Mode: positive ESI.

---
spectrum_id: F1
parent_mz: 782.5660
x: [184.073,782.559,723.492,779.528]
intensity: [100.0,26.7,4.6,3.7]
ann: ["C5H15NO4P+","C44H81NO8P+ precursor","C41H72O8P+ (C3H9N lost)",null]
Call: Likely the lipid PC 36:4 (C44H80NO8P, [M+H]+). (p = 0.74). Retention time: 7.3 min.

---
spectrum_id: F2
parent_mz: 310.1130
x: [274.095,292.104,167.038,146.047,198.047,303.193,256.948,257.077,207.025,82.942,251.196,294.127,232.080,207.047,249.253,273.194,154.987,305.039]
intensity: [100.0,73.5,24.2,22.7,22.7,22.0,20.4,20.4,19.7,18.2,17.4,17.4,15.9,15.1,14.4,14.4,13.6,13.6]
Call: Ion C11H20NO9+, likely [M+H]+ of C11H19NO9; structure open. Retention time: 7.5 min.

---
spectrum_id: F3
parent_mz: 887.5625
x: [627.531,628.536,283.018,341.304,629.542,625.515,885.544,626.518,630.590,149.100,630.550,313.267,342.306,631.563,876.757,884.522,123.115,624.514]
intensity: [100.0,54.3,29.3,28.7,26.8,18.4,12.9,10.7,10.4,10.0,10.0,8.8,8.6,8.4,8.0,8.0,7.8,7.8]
ann: ["C41H71O4+",null,null,"C21H41O3+",null,null,null,null,null,null,null,null,null,"C41H75O4+",null,null,null,null]
Call: Likely the lipid PI 38:4 (C47H83O13P, [M+H]+). (p = 0.74). Retention time: 7.5 min.

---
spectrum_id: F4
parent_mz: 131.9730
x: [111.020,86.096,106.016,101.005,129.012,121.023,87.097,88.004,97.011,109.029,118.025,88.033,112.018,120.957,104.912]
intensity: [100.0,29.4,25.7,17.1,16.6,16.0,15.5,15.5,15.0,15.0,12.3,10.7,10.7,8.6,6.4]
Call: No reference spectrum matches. No formula scored well. Retention time: 8.0 min.

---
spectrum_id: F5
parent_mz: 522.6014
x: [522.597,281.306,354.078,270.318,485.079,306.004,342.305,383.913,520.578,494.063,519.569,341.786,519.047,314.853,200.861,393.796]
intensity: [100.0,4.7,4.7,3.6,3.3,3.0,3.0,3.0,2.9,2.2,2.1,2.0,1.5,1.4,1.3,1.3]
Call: Best ion formula, uncertain: C36H76N+. This scan alone may not settle the call. Retention time: 10.1 min.

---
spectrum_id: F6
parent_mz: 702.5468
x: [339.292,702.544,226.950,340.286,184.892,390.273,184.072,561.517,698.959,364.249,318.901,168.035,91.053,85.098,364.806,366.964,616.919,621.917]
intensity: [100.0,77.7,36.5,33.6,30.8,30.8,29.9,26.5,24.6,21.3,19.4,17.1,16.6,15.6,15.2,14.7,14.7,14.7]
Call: Best ion formula, uncertain: C39H77NO7P+. This scan alone may not settle the call. Retention time: 11.3 min.

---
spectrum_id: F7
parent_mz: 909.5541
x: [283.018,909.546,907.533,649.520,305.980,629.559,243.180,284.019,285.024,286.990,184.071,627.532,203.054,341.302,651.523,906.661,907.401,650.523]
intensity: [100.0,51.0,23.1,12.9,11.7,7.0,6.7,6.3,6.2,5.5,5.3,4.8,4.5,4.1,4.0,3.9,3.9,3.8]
ann: ["C6H13NaO9P+","C47H83NaO13P+ precursor",null,null,null,null,null,null,null,null,null,null,"C8H11O6+","C21H41O3+",null,null,null,null]
Call: Tentatively the lipid PI 38:4 (C47H83O13P, [M+Na]+). This scan alone may not settle the call. (p = 0.69). Retention time: 11.5 min.

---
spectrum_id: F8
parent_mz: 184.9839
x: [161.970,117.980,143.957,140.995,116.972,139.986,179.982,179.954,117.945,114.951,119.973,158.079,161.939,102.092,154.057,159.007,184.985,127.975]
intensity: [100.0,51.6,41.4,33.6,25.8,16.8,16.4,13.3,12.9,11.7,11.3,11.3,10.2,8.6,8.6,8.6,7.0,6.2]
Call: Likely inorganic or metal-containing ion. (p = 0.80). Retention time: 12.0 min.

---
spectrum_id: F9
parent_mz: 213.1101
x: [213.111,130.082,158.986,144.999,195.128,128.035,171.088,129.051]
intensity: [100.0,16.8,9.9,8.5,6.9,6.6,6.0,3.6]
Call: Best ion formula, uncertain: C10H14N4Na+. This scan alone may not settle the call. Retention time: 12.4 min.

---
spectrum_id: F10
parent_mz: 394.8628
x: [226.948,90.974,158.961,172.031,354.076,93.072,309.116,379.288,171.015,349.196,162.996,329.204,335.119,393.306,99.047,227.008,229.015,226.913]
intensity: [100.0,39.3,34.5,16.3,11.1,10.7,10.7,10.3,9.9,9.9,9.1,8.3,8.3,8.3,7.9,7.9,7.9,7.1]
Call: Likely inorganic or metal-containing ion. This scan alone may not settle the call. (p = 0.58). Retention time: 12.8 min.

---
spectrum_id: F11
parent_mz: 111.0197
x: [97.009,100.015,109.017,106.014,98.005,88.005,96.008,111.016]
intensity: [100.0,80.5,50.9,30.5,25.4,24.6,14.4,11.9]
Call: Best ion formula, uncertain: C2H8O3P+. This scan alone may not settle the call. Retention time: 13.0 min.

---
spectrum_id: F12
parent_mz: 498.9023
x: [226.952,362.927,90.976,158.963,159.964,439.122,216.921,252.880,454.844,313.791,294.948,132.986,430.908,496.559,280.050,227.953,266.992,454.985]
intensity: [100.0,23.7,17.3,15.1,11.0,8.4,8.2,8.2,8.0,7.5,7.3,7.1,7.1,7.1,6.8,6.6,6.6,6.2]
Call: Likely inorganic or metal-containing ion. This scan alone may not settle the call. (p = 0.78). Retention time: 14.3 min.

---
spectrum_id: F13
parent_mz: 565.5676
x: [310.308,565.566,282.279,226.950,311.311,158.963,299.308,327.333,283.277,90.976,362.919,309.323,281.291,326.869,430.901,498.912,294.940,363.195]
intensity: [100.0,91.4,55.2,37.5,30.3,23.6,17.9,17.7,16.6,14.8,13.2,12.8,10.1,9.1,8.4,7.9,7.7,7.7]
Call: Best ion formula, uncertain: C36H73N2O2+. Retention time: 14.4 min.

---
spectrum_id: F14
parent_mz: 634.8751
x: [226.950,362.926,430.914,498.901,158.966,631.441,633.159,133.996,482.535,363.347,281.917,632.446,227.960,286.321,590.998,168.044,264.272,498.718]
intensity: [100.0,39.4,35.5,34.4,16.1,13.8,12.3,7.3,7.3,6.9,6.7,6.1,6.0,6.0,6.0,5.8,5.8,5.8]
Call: Likely inorganic or metal-containing ion. This scan alone may not settle the call. (p = 0.78). Retention time: 14.6 min.

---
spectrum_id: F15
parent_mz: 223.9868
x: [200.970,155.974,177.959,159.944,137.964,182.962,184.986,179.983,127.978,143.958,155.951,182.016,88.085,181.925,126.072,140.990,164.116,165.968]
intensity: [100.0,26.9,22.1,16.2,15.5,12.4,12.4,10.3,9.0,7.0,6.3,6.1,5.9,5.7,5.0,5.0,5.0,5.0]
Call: Likely inorganic or metal-containing ion. (p = 0.80). Retention time: 14.7 min.

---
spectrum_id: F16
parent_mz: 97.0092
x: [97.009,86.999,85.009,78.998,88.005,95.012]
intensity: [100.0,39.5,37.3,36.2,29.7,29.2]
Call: Best ion formula, uncertain: C2H3F2O2+. Retention time: 14.8 min.

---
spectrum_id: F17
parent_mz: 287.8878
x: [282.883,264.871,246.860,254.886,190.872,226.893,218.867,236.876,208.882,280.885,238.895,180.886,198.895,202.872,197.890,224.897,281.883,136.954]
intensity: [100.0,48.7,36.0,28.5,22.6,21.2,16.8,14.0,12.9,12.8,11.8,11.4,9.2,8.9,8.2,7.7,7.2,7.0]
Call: Likely inorganic or metal-containing ion. (p = 0.80). Retention time: 15.0 min.

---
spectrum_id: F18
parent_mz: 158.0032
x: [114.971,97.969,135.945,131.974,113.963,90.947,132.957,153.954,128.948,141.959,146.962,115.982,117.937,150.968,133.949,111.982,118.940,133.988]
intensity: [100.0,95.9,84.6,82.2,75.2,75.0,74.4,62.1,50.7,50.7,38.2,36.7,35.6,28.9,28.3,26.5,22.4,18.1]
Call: Likely inorganic or metal-containing ion. (p = 0.80). Retention time: 15.0 min.

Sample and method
Instrument: maXis
Study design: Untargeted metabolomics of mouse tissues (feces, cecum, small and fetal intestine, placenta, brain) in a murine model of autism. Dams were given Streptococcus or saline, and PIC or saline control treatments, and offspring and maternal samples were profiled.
Run type: pooled QC
Title: CalTech murine model autism study
Accession: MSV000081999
